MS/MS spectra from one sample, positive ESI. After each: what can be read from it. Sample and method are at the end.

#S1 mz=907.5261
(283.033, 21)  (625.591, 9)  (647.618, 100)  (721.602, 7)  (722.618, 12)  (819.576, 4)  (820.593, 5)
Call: Ion formula C47H81NaO13P+; adduct and structure open. A better scan would help confirm this. Retention 44.5 min.

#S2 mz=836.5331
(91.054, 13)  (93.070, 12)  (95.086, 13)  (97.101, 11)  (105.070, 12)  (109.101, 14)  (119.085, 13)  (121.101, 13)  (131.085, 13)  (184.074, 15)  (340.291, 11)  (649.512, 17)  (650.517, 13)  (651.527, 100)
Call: Small ions: 131.085 C10H11+, 121.101 C9H13+, 119.085 C9H11+, 109.101 C8H13+, 105.070 C8H9+, 97.101 C7H13+, 95.086 C7H11+, 93.070 C7H9+, 91.054 C7H7+. Formula: undetermined. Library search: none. Retention 44.4 min.

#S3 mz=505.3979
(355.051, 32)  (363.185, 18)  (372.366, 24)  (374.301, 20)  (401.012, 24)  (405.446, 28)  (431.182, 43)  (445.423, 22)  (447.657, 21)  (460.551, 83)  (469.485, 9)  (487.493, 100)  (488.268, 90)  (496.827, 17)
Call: Tentative composition C30H53N2O4+. A better scan would help confirm this. Some main peaks are unassigned, so the spectrum may be mixed. Retention 44.5 min.

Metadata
Species: Mus musculus
Mass spectrometer: LTQ Orbitrap Velos
Preparation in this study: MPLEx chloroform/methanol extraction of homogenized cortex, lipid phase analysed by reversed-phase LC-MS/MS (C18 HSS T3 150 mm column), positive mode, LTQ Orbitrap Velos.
Sample metadata: material: brain cortex; method: LC-MS/MS lipidomics, positive mode, C18 150 mm; strain: C57BL/6J; treatment: West Nile virus E218A mutant; extract: MPLEx chloroform/methanol, lipid phase; time: 2 days
Study: Mouse cortex lipidome response to West Nile Virus
